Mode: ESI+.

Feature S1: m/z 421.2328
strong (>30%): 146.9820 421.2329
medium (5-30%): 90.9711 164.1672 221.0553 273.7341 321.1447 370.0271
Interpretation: [M+Na]+ of C18H39O7P, probably Tri(butoxyethyl)phosphate, CCCCOCCOP(=O)(OCCOCCCC)OCCOCCCC. Likely class: Organic phosphoric acids and derivatives. RT 155 s.
Peak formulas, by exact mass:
  146.9820: C2H5NaO4P+
  221.0553: C6H15NaO5P+
  321.1447: C12H27NaO6P+
  421.2329: precursor
Ranked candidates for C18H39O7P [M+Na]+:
  Tri(butoxyethyl)phosphate, CCCCOCCOP(=O)(OCCOCCCC)OCCOCCCC: 0.87
  tris[2-(2-methylpropoxy)ethyl] phosphate, CC(C)COCCOP(=O)(OCCOCC(C)C)OCCOCC(C)C: 0.04
  something else: 0.09

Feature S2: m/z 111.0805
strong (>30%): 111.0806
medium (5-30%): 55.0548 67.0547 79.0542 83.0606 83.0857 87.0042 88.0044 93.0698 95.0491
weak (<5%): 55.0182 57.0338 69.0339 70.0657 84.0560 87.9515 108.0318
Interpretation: Losses from the precursor: H2O to 93.0698, CO to 83.0857, CH4O to 79.0542, C3H6 to 69.0339. No confident formula. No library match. RT 165 s.

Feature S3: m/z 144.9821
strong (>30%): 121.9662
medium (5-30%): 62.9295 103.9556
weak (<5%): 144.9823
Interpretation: Likely inorganic or metal-containing ion. RT 180 s.

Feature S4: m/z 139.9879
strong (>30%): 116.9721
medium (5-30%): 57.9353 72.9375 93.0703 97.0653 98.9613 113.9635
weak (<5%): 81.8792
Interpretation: Likely inorganic or metal-containing ion. RT 198 s.

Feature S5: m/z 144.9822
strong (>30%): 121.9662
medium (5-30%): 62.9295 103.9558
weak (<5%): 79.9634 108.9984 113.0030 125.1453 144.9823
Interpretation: Likely inorganic or metal-containing ion. RT 210 s.

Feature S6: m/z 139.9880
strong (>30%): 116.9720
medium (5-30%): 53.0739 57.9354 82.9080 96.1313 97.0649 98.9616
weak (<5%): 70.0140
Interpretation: Likely inorganic or metal-containing ion. RT 228 s.

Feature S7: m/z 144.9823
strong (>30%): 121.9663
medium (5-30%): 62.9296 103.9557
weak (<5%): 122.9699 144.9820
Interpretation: Likely inorganic or metal-containing ion. RT 271 s.

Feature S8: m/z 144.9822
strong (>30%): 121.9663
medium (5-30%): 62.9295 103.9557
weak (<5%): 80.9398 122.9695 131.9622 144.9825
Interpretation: Likely inorganic or metal-containing ion. RT 301 s.

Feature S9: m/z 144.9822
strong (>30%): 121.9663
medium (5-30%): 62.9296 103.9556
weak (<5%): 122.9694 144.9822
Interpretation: Likely inorganic or metal-containing ion. RT 332 s.

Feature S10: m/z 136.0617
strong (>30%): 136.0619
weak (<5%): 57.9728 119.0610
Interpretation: Ion formula C5H6N5+; adduct and structure open. This scan alone may not settle the call. RT 345 s.

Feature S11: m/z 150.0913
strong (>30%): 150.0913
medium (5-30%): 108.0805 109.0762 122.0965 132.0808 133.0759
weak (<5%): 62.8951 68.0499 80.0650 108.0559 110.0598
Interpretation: Ion C9H12NO+, likely [M+H]+ of C9H11NO; structure open. RT 347 s.
Peak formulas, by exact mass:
  68.0499: C4H6N+ loss of C5H6O
  108.0805: C7H10N+ loss of C2H2O
  110.0598: C6H8NO+ loss of C3H4
  122.0965: C8H12N+ loss of CO
  132.0808: C9H10N+ loss of H2O
  150.0913: precursor
Ranked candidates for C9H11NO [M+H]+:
  4`-Methylacetanilide, CC(=O)Nc1ccc(C)cc1: 0.17
  2,3,6,7-Tetrahydrocyclopent[b]azepin-8(1H)-one, O=C1CCC2=C1NCCC=C2: 0.04
  something else: 0.79

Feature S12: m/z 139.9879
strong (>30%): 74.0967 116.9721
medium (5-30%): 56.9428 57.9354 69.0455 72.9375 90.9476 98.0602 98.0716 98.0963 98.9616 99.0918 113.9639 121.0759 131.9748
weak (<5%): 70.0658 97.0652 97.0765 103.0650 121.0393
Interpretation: Likely inorganic or metal-containing ion. RT 348 s.

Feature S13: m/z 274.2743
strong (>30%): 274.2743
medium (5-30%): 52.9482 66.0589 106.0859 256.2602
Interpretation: Ion formula C16H36NO2+; adduct and structure open. RT 349 s.

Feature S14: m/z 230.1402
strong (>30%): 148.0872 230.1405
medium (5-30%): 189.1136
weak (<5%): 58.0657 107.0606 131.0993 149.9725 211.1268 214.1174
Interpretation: Ion C12H16N5+, likely [M+H]+ of C12H15N5; structure open. Likely class: Diazines. RT 349 s.
Peak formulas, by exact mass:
  58.0657: C3H8N+
  107.0606: C6H7N2+
  148.0872: C8H10N3+ loss of C4H6N2
  189.1136: C10H13N4+ loss of C2H3N
  230.1405: precursor
Ranked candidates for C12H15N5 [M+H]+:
  Cc1cc(Nc2nc(C)cc(C)n2)nc(C)n1 (in silico): 0.06
  Cc1cc(C)nc(Nc2nc(C)cc(C)n2)n1: 0.05
  Cc1cc(Nc2cc(C)nc(C)n2)nc(C)n1: 0.04
  something else: 0.85

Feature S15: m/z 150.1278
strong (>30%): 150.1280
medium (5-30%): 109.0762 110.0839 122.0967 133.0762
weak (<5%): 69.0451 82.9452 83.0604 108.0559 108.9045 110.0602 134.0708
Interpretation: Ion formula C10H16N+; adduct and structure open. RT 349 s.

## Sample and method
Instrument: Q Exactive
Method: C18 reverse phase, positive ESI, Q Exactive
Run type: blank
Title: SD Zoo - Rhino fecal samples 2019
Repository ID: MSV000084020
